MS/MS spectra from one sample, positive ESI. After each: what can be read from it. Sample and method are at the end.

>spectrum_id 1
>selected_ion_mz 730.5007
69.0701 5.3% <C5H9+>
81.0702 12.6% <C6H9+>
86.0601 18.3% <C4H8NO+>
95.0853 19.9% <C7H11+>
97.1012 10.5% <C7H13+>
109.1012 11.1% <C8H13+>
121.1011 17.6% <C9H13+>
135.1164 18.1% <C10H15+>
149.1322 8.4% <C11H17+>
195.0033 5.3%
237.2211 9.5% <C16H29O+>
251.2373 9.2% <C17H31O+>
325.2734 9.9% <C20H37O3+>
561.4870 100.0% <C36H65O4+ (C3H8NO5P lost)>
730.4978 11.3% <precursor>
//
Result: Probably PE 34:3;O, C39H72NO9P, as [M+H]+. A better scan would help confirm this. (p = 0.80). tR 1114 s.

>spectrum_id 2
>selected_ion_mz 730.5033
67.0547 4.6% <C5H7+>
81.0698 12.7% <C6H9+>
86.0602 11.9% <C4H8NO+>
95.0854 17.0% <C7H11+>
97.1013 10.7% <C7H13+>
109.1015 9.4% <C8H13+>
121.1011 13.7% <C9H13+>
135.1163 15.3% <C10H15+>
149.1317 6.5% <C11H17+>
195.0030 5.0%
237.2211 8.9% <C16H29O+>
325.2742 8.7% <C20H37O3+>
561.4869 100.0% <C36H65O4+ (C3H8NO5P lost)>
730.4967 6.8% <precursor>
//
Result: Probably PE 34:3;O, C39H72NO9P, as [M+H]+. A better scan would help confirm this. (p = 0.77). tR 1115 s.

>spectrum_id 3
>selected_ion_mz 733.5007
69.0702 4.2% <C5H9+>
81.0698 10.3% <C6H9+>
83.0855 10.5% <C6H11+>
93.0700 4.0% <C7H9+>
95.0856 16.2% <C7H11+>
97.1010 11.0% <C7H13+>
107.0850 4.0% <C8H11+>
109.1011 8.3% <C8H13+>
111.1167 6.4% <C8H15+>
121.1010 14.4% <C9H13+>
123.1167 5.2% <C9H15+>
135.1164 12.2% <C10H15+>
137.1323 4.3% <C10H17+>
149.1325 6.3% <C11H17+>
237.2207 7.4% <C16H29O+>
251.2366 7.3% <C17H31O+>
311.2579 8.2% <C19H35O3+>
325.2738 7.4% <C20H37O3+>
561.4867 100.0% <C36H65O4+ (C3H9O6P lost)>
//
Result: Tentative composition C39H74O10P+. tR 1116 s.

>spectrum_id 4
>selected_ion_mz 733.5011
81.0699 10.9% <C6H9+>
83.0854 10.5% <C6H11+>
93.0698 4.6% <C7H9+>
95.0855 14.8% <C7H11+>
97.1013 10.1% <C7H13+>
109.1009 8.2% <C8H13+>
111.1169 5.6% <C8H15+>
121.1008 12.6% <C9H13+>
123.1170 5.6% <C9H15+>
135.1165 12.3% <C10H15+>
137.1325 4.4% <C10H17+>
149.1324 5.5% <C11H17+>
237.2215 7.2% <C16H29O+>
251.2373 6.5% <C17H31O+>
311.2581 7.8% <C19H35O3+>
325.2738 7.5% <C20H37O3+>
561.4872 100.0% <C36H65O4+ (C3H9O6P lost)>
//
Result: Tentative composition C39H74O10P+. tR 1119 s.

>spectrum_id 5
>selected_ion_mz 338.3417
69.0699 6.4% <C5H9+>
83.0855 12.9% <C6H11+>
95.0856 8.2% <C7H11+>
97.1013 13.5% <C7H13+>
111.1170 5.2% <C8H15+>
121.1005 6.4% <C9H13+>
135.1165 4.8% <C10H15+>
149.1319 3.3% <C11H17+ (C11H27NO lost)>
252.1122 19.7%
321.3144 19.3% <C22H41O+ (NH3 lost)>
338.3409 100.0% <precursor>
//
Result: The ion is C22H44NO+. Class: Fatty Acyls. (p = 1.00). tR 1127 s.

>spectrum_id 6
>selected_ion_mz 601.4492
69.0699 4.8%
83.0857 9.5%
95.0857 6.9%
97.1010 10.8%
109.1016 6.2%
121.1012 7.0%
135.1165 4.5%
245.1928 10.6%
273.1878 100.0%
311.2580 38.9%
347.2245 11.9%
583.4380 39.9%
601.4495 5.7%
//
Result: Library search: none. Ranked ion formulas (unconfirmed): C34H65O6S+, score 0.50. Precursor loses H2O to 583.4380. Low-mass fragments fit 121.1012 C9H13+, 109.1016 C8H13+, 97.1010 C7H13+, 95.0857 C7H11+, 83.0857 C6H11+. tR 1131 s.

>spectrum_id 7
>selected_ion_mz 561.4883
69.0701 6.6% <C5H9+>
81.0699 15.5% <C6H9+>
95.0856 21.1% <C7H11+>
97.1013 10.2% <C7H13+>
121.1010 12.9% <C9H13+>
135.1169 10.4% <C10H15+>
149.1324 3.3% <C11H17+>
561.4875 100.0% <precursor>
//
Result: Tentative composition C36H65O4+. tR 1132 s.

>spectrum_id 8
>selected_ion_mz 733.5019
69.0700 4.6% <C5H9+>
81.0699 12.7% <C6H9+>
83.0856 13.0% <C6H11+>
95.0855 17.7% <C7H11+>
97.1010 11.9% <C7H13+>
109.1012 10.1% <C8H13+>
111.1167 5.6% <C8H15+>
121.1009 16.2% <C9H13+>
123.1167 5.9% <C9H15+>
135.1165 15.2% <C10H15+>
137.1318 4.6% <C10H17+>
149.1323 6.2% <C11H17+>
237.2211 8.3% <C16H29O+>
251.2366 8.1% <C17H31O+>
311.2585 9.2% <C19H35O3+>
325.2734 8.9% <C20H37O3+>
427.2368 5.7%
561.4869 100.0% <C36H65O4+ (C3H9O6P lost)>
//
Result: Tentative composition C39H74O10P+. tR 1132 s.

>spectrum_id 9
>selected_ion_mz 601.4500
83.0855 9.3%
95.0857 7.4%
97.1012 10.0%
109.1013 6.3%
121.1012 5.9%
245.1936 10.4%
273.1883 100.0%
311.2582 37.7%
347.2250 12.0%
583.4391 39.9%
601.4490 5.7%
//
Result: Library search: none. Ranked ion formulas (unconfirmed): C34H65O6S+, score 0.28. Precursor loses H2O to 583.4391. Low-mass fragments fit 121.1012 C9H13+, 109.1013 C8H13+, 97.1012 C7H13+, 95.0857 C7H11+, 83.0855 C6H11+. tR 1132 s.

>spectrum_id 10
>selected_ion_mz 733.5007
69.0701 4.7% <C5H9+>
83.0856 11.4% <C6H11+>
95.0855 18.5% <C7H11+>
97.1011 11.9% <C7H13+>
109.1013 9.5% <C8H13+>
111.1169 6.4% <C8H15+>
121.1012 15.4% <C9H13+>
123.1166 4.9% <C9H15+>
135.1168 13.3% <C10H15+>
137.1322 4.5% <C10H17+>
149.1323 6.8% <C11H17+>
251.2369 7.4% <C17H31O+>
311.2588 9.3% <C19H35O3+>
325.2732 8.4% <C20H37O3+>
427.2358 9.8%
561.4873 100.0% <C36H65O4+ (C3H9O6P lost)>
//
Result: Tentative composition C39H74O10P+. tR 1133 s.

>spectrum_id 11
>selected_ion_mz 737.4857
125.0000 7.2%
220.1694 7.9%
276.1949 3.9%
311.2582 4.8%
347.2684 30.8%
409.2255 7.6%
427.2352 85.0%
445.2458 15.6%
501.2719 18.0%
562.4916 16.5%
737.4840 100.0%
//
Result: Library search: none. Ranked ion formulas (unconfirmed): C40H70N2O8P+, score 0.35. tR 1134 s.

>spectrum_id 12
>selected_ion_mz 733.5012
69.0695 5.2% <C5H9+>
81.0697 12.2% <C6H9+>
95.0854 17.3% <C7H11+>
97.1011 11.0% <C7H13+>
109.1006 9.4% <C8H13+>
121.1007 14.0% <C9H13+>
135.1165 13.7% <C10H15+>
149.1322 6.8% <C11H17+>
237.2208 7.6% <C16H29O+>
251.2364 7.8% <C17H31O+>
311.2574 8.4% <C19H35O3+>
325.2735 8.6% <C20H37O3+>
427.2348 10.0%
561.4863 100.0% <C36H65O4+ (C3H9O6P lost)>
//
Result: Tentative composition C39H74O10P+. tR 1134 s.

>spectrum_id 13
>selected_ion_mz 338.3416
69.0697 7.0% <C5H9+>
71.0855 2.9% <C5H11+>
79.0543 3.1% <C6H7+>
81.0697 6.3% <C6H9+>
83.0854 14.9% <C6H11+>
86.0600 3.5% <C4H8NO+>
93.0696 5.5% <C7H9+>
95.0853 8.7% <C7H11+>
97.1010 12.0% <C7H13+>
100.0755 5.9% <C5H10NO+>
107.0854 4.5% <C8H11+>
109.1011 4.3% <C8H13+>
111.0800 4.4% <C7H11O+>
114.0910 5.2% <C6H12NO+>
121.1010 5.0% <C9H13+>
125.0960 2.9% <C8H13O+>
128.1067 3.4% <C7H14NO+>
135.1165 4.6% <C10H15+>
139.1111 1.7% <C9H15O+ (C13H29N lost)>
142.1221 2.1% <C8H16NO+ (C14H28 lost)>
149.1318 3.1% <C11H17+ (C11H27NO lost)>
156.1379 1.9% <C9H18NO+ (C13H26 lost)>
184.1692 1.8% <C11H22NO+ (C11H22 lost)>
252.1124 1.7%
254.2479 1.9% <C16H32NO+ (C6H12 lost)>
303.3044 7.5% <C22H39+ (H2O + NH3 lost)>
321.3148 18.4% <C22H41O+ (NH3 lost)>
338.3412 100.0% <precursor>
//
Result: Likely formula C22H43NO ([M+H]+, ion C22H44NO+). Class: Fatty Acyls. (p = 0.94). tR 1141 s.

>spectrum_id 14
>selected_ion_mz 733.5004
69.0700 5.3% <C5H9+>
81.0700 19.9% <C6H9+>
83.0853 12.6% <C6H11+>
95.0854 25.2% <C7H11+>
97.1009 11.2% <C7H13+>
109.1009 18.4% <C8H13+>
111.1170 7.6% <C8H15+>
121.1008 19.5% <C9H13+>
123.1163 10.9% <C9H15+>
135.1166 20.2% <C10H15+>
138.0547 13.1%
149.1322 11.3% <C11H17+>
163.1478 6.9% <C12H19+>
219.2101 5.0% <C16H27+>
237.2207 7.4% <C16H29O+>
251.2369 6.2% <C17H31O+>
311.2572 9.0% <C19H35O3+>
325.2739 8.6% <C20H37O3+>
561.4863 100.0% <C36H65O4+ (C3H9O6P lost)>
700.5631 4.4%
718.5766 4.5%
//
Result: Tentative composition C39H74O10P+. tR 1147 s.

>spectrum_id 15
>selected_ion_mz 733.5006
69.0699 4.9% <C5H9+>
81.0699 26.6% <C6H9+>
83.0857 13.1% <C6H11+>
95.0855 32.7% <C7H11+>
97.1010 13.2% <C7H13+>
107.0855 13.6% <C8H11+>
109.1010 26.3% <C8H13+>
111.1165 7.9% <C8H15+>
120.0443 24.3%
121.1008 24.0% <C9H13+>
123.1168 15.1% <C9H15+>
135.1166 24.1% <C10H15+>
138.0546 25.9%
149.1322 18.1% <C11H17+>
163.1480 10.1% <C12H19+>
177.1632 6.2% <C13H21+>
189.1633 4.7% <C14H21+>
219.2113 4.6% <C16H27+>
237.2206 7.4% <C16H29O+>
251.2364 6.6% <C17H31O+>
311.2582 8.1% <C19H35O3+>
325.2743 8.8% <C20H37O3+>
545.5074 5.6% <C33H70O3P+ (C6H4O7 lost)>
561.4876 100.0% <C36H65O4+ (C3H9O6P lost)>
700.5651 11.0%
718.5750 8.7%
//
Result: Tentative composition C39H74O10P+. tR 1148 s.

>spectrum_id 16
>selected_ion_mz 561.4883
81.0700 16.5% <C6H9+>
83.0855 13.0% <C6H11+>
95.0856 20.1% <C7H11+>
109.1010 8.8% <C8H13+>
121.1013 15.3% <C9H13+>
135.1169 9.0% <C10H15+>
149.1326 4.9% <C11H17+>
561.4871 100.0% <precursor>
//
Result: Tentative composition C36H65O4+. tR 1151 s.

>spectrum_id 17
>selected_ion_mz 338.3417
69.0697 5.7% <C5H9+>
81.0697 6.4% <C6H9+>
83.0852 11.7% <C6H11+>
95.0856 8.8% <C7H11+>
97.1009 11.6% <C7H13+>
109.1016 5.5% <C8H13+>
114.0908 5.7% <C6H12NO+>
125.1322 2.6% <C9H17+>
135.1167 4.7% <C10H15+>
149.1318 2.7% <C11H17+ (C11H27NO lost)>
163.1479 2.6% <C12H19+ (C10H25NO lost)>
212.2003 2.5% <C13H26NO+ (C9H18 lost)>
252.1124 8.6%
321.3145 17.1% <C22H41O+ (NH3 lost)>
338.3406 100.0% <precursor>
//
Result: Tentatively the lipid FA 22:1 amide (C22H43NO, [M+H]+). (p = 0.53). tR 1156 s.

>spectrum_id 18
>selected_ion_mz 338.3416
69.0698 7.5% <C5H9+>
81.0696 9.9% <C6H9+>
83.0852 18.2% <C6H11+>
95.0856 10.7% <C7H11+>
97.1012 15.2% <C7H13+>
111.0807 6.7% <C7H11O+>
121.1010 7.9% <C9H13+>
125.0963 3.2% <C8H13O+>
135.1163 6.1% <C10H15+>
139.1130 2.2%
149.1319 3.8% <C11H17+ (C11H27NO lost)>
170.1537 2.2% <C10H20NO+ (C12H24 lost)>
198.1861 2.4%
226.2168 2.1% <C14H28NO+ (C8H16 lost)>
252.1128 14.9%
321.3150 18.1% <C22H41O+ (NH3 lost)>
338.3413 100.0% <precursor>
//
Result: Tentatively the lipid FA 22:1 amide (C22H43NO, [M+H]+). (p = 0.54). tR 1157 s.

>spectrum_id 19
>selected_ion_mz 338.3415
69.0706 8.1% <C5H9+>
81.0699 8.8% <C6H9+>
83.0855 17.4% <C6H11+>
95.0855 9.5% <C7H11+>
97.1012 15.1% <C7H13+>
111.0802 7.1% <C7H11O+>
121.1011 7.5% <C9H13+>
125.0960 4.1% <C8H13O+>
135.1164 7.6% <C10H15+>
149.1314 3.5% <C11H17+ (C11H27NO lost)>
163.1470 3.2% <C12H19+ (C10H25NO lost)>
184.1687 2.4% <C11H22NO+ (C11H22 lost)>
226.2174 2.7%
252.1131 21.1%
303.3049 7.6% <C22H39+ (H2O + NH3 lost)>
321.3147 19.0% <C22H41O+ (NH3 lost)>
338.3414 100.0% <precursor>
//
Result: Tentatively the lipid FA 22:1 amide (C22H43NO, [M+H]+). (p = 0.54). tR 1158 s.

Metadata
Sample origin: Pseudoalteromonas
Acquired on: impact II
Preparation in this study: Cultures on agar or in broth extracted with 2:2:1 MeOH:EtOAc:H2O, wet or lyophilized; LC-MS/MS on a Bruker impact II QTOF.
Medium: agar
Strain: DL2-2.2
Extract: Lyophilized
Dataset: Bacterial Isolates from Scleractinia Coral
